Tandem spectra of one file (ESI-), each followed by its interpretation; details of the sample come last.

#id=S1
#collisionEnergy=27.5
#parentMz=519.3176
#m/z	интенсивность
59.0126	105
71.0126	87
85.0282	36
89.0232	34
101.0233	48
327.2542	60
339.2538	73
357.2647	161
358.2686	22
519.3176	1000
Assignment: Neutral losses: C6H10O5 to 357.2647, C6H12O6 to 339.2538. Candidate ion formulas, none certain: C27H43N4O6-, score 0.12. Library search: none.

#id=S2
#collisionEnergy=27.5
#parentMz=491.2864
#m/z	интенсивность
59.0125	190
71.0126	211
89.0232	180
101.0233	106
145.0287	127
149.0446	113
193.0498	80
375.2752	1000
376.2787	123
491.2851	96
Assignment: Tentative composition C24H43O10-. The call may need more than this one scan.
Annotated peaks: 491.2851: C24H43O10- (precursor) | 375.2752: C20H39O6- | 193.0498: C10H9O4- | 145.0287: C9H5O2-

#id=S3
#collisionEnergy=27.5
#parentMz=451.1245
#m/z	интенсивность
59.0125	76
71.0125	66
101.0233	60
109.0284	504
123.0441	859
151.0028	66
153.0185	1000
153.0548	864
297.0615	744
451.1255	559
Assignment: The ion is C21H23O11-.

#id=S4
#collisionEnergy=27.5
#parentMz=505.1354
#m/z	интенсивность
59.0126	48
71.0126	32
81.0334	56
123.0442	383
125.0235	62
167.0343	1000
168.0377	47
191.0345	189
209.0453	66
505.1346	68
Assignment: Tentative composition C24H25O12-.
Annotated peaks: 505.1346: C24H25O12- (precursor) | 209.0453: C10H9O5- | 191.0345: C10H7O4- | 167.0343: C8H7O4-

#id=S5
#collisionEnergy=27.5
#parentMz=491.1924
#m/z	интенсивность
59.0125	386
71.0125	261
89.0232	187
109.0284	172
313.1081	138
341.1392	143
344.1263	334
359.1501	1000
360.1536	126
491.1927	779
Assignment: [M-H]- of C25H32O10; a weak lead is Schizandriside, COc1cc(C2c3cc(O)c(OC)cc3CC(CO)C2COC2OCC(O)C(O)C2O)ccc1O or something close to it. Class: Lignan glycosides.
Possible structures for C25H32O10 [M-H]- (probability): 0.20 Schizandriside, COc1cc(C2c3cc(O)c(OC)cc3CC(CO)C2COC2OCC(O)C(O)C2O)ccc1O | 0.06 Isolariciresinol 9'-O-arabinofuranoside, COc1cc(C2c3cc(O)c(OC)cc3CC(CO)C2COC2OC(CO)C(O)C2O)ccc1O | 0.74 not listed
Annotated peaks: 491.1927: C25H31O10- (precursor) | 359.1501: C20H23O6- | 344.1263: C19H20O6-• | 341.1392: C20H21O5- | 313.1081: C18H17O5-

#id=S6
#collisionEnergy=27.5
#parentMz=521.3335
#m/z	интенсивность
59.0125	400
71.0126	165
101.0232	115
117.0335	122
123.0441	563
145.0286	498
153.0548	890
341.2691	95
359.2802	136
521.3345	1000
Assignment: Neutral losses: C6H10O5 to 359.2802. Candidate ion formulas, none certain: C27H45N4O6-, score 0.39. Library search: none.

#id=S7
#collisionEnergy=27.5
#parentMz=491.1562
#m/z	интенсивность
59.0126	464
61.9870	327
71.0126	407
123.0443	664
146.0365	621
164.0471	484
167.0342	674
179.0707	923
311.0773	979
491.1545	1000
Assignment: No formula scored well. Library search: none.

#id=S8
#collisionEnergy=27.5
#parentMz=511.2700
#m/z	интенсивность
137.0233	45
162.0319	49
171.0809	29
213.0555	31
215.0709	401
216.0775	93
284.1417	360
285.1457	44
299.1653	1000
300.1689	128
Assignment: Tentative composition C30H39O7-.
Annotated peaks: 299.1653: C19H23O3- | 284.1417: C18H20O3-• | 215.0709: C13H11O3-

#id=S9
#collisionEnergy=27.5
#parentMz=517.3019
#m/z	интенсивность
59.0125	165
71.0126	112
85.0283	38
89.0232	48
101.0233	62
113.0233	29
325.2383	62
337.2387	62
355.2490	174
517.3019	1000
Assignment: C26H45O10-; most likely C26H46O10 as [M-H]-. No structure assigned.

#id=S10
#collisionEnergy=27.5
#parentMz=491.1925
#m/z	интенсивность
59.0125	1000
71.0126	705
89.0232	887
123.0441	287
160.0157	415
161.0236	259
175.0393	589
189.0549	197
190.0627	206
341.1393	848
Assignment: No formula scored well. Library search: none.

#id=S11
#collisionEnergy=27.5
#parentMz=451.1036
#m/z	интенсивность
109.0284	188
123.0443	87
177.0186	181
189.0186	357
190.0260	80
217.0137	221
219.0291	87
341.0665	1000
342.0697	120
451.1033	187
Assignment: C24H19O9-; most likely C24H20O9 as [M-H]-. No structure assigned. Class: Flavonoids.
Possible structures for C24H20O9 [M-H]- (probability): 0.30 Cinchonain-Ib, O=C1CC(c2ccc(O)c(O)c2)c2c(cc(O)c3c2OC(c2ccc(O)c(O)c2)C(O)C3)O1 | 0.21 cinchonain Id, O=C1CC(c2ccc(O)c(O)c2)c2c(O)cc3c(c2O1)CC(O)C(c1ccc(O)c(O)c1)O3 | 0.05 O=C1CC(c2ccc(O)c(O)c2)c2c(cc3c(c2O)CC(O)C(c2ccc(O)c(O)c2)O3)O1 | 0.44 not listed
Annotated peaks: 451.1033: C24H19O9- (precursor) | 341.0665: C18H13O7- | 219.0291: C11H7O5- | 177.0186: C9H5O4- | 123.0443: C7H7O2-

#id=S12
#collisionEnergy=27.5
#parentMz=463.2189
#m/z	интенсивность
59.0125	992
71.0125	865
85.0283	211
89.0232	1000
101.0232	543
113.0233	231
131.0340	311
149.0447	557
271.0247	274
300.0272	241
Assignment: Candidate ion formulas, none certain: C22H31N4O7-, score 0.15. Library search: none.

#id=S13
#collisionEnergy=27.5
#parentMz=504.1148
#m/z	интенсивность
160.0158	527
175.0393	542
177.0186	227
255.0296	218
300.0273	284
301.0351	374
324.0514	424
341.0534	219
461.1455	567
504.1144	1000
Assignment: C23H22NO12-; most likely C23H23NO12 as [M-H]-. No structure assigned.
Annotated peaks: 504.1144: C23H22NO12- (precursor) | 341.0534: C17H11NO7-• | 324.0514: C17H10NO6- | 301.0351: C15H9O7- | 300.0273: C15H8O7-• | 177.0186: C9H5O4- | 175.0393: C10H7O3-

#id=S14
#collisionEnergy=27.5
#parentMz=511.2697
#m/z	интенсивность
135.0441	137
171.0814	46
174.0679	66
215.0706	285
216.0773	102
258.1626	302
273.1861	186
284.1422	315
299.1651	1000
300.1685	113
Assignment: Tentative composition C30H39O7-.
Annotated peaks: 299.1651: C19H23O3- | 284.1422: C18H20O3-• | 273.1861: C18H25O2- | 258.1626: C17H22O2-• | 215.0706: C13H11O3- | 171.0814: C12H11O-

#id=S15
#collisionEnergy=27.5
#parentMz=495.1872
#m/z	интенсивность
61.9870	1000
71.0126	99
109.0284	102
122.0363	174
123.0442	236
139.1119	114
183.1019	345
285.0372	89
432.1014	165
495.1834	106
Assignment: Fragments with one fitting formula: 122.0363 C5H4N3O-. No formula scored well. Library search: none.

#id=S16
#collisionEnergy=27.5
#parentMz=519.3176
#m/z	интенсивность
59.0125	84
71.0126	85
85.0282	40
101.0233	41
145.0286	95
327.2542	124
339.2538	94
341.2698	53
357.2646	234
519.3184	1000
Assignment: Neutral losses: C6H10O5 to 357.2646, C6H12O6 to 339.2538. No formula scored well. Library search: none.

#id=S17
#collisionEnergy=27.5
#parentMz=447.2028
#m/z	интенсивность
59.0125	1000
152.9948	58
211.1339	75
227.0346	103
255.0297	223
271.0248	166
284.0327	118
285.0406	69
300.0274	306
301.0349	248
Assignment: Tentative composition C24H31O8-.

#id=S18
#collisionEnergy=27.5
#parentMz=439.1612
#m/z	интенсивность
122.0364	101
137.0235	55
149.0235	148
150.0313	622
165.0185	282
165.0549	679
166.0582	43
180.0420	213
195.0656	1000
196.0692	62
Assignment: Fragments with one fitting formula: 150.0313 C6H4N3O2-, 122.0364 C5H4N3O-. No formula scored well. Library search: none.

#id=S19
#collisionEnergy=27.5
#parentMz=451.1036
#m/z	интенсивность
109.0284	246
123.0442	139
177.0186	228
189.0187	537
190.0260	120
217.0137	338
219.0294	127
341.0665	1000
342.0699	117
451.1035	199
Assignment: C24H19O9-; most likely C24H20O9 as [M-H]-. No structure assigned. Class: Flavonoids.
Possible structures for C24H20O9 [M-H]- (probability): 0.30 Cinchonain-Ib, O=C1CC(c2ccc(O)c(O)c2)c2c(cc(O)c3c2OC(c2ccc(O)c(O)c2)C(O)C3)O1 | 0.21 cinchonain Id, O=C1CC(c2ccc(O)c(O)c2)c2c(O)cc3c(c2O1)CC(O)C(c1ccc(O)c(O)c1)O3 | 0.05 O=C1CC(c2ccc(O)c(O)c2)c2c(cc3c(c2O)CC(O)C(c2ccc(O)c(O)c2)O3)O1 | 0.44 not listed
Annotated peaks: 451.1035: C24H19O9- (precursor) | 341.0665: C18H13O7- | 219.0294: C11H7O5- | 177.0186: C9H5O4-

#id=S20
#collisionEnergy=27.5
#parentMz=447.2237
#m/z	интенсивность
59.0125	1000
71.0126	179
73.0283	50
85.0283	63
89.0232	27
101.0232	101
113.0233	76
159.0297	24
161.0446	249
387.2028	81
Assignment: Candidate ion formulas, none certain: C22H31N4O6-, score 0.09. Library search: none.

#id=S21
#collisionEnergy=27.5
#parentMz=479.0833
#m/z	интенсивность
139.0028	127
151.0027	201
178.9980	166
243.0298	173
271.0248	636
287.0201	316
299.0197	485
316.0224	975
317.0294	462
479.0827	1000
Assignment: [M-H]- of C21H20O13; probably Myricetin-3-O-galactoside, O=c1c(OC2OC(CO)C(O)C(O)C2O)c(-c2cc(O)c(O)c(O)c2)oc2cc(O)cc(O)c12 or a near isomer. Class: Flavonoids.
Annotated peaks: 479.0827: C21H19O13- (precursor) | 316.0224: C15H8O8-• | 243.0298: C13H7O5-

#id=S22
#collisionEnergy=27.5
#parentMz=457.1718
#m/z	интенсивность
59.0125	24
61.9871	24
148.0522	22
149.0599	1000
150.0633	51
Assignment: The ion is C21H29O11-.

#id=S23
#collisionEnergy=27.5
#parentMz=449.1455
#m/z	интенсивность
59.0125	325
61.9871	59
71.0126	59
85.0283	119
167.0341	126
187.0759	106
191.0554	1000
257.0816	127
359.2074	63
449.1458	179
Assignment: Tentative composition C22H25O10-. The call may need more than this one scan.
Annotated peaks: 449.1458: C22H25O10- (precursor) | 257.0816: C15H13O4- | 191.0554: C7H11O6- | 187.0759: C12H11O2-

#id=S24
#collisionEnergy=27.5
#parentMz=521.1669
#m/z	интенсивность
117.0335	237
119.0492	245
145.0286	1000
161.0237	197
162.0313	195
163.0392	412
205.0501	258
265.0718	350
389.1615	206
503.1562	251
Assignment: Neutral losses: H2O to 503.1562. Candidate ion formulas, none certain: C26H25N4O8-, score 0.23. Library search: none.

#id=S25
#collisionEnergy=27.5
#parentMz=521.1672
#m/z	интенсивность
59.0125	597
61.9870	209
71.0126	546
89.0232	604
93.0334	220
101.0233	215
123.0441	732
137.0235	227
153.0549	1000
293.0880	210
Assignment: Candidate ion formulas, none certain: C26H25N4O8-, score 0.13. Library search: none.

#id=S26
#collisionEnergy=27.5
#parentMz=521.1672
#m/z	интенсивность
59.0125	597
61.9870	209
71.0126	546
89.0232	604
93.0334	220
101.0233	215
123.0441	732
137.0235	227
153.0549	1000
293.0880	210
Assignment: Candidate ion formulas, none certain: C26H25N4O8-, score 0.13. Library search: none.

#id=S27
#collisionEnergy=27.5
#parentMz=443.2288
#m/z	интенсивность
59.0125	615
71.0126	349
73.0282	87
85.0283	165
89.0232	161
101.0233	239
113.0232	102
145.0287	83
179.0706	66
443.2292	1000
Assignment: Tentative composition C22H35O9-.

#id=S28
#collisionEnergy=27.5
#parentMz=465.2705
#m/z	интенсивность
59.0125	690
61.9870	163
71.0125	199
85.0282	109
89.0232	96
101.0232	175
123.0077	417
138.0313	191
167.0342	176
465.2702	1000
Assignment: Fragments with one fitting formula: 138.0313 C5H4N3O2-. No formula scored well. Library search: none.

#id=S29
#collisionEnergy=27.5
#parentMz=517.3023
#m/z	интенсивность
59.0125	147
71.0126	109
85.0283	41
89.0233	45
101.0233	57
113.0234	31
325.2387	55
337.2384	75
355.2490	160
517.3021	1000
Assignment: C26H45O10-; most likely C26H46O10 as [M-H]-. No structure assigned.

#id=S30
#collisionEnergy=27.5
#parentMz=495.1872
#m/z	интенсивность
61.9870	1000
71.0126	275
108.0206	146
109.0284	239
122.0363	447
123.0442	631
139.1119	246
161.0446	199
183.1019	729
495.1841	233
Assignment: Fragments with one fitting formula: 122.0363 C5H4N3O-, 108.0206 C4H2N3O-. No formula scored well. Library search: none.

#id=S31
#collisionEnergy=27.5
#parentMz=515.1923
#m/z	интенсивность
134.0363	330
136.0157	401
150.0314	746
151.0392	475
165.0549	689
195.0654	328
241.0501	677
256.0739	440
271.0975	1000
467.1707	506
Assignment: Fragments with one fitting formula: 150.0314 C6H4N3O2-. No formula scored well. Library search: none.

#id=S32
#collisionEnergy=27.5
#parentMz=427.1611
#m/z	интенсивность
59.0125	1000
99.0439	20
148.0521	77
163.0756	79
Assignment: Tentative composition C20H27O10-. The call may need more than this one scan.

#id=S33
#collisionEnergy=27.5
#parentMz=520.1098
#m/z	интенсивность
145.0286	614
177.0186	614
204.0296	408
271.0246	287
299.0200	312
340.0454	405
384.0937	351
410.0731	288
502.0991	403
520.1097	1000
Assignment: C23H22NO13-; most likely C23H23NO13 as [M-H]-. No structure assigned.
Annotated peaks: 520.1097: C23H22NO13- (precursor) | 502.0991: C23H20NO12- | 410.0731: C17H16NO11- | 384.0937: C16H18NO10- | 340.0454: C17H10NO7- | 204.0296: C10H6NO4- | 177.0186: C9H5O4- | 145.0286: C9H5O2-

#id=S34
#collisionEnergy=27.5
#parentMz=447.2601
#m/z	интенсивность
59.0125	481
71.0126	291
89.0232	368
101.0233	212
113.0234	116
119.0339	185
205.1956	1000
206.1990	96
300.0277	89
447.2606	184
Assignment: Tentative composition C22H39O9-. The call may need more than this one scan.

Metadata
Species named by the depositors: Cinnamomum camphora
Acquired on: Q Exactive
Dataset: Reference metabolome of Cinnamomum camphora, several tissues, redundant spectra removed
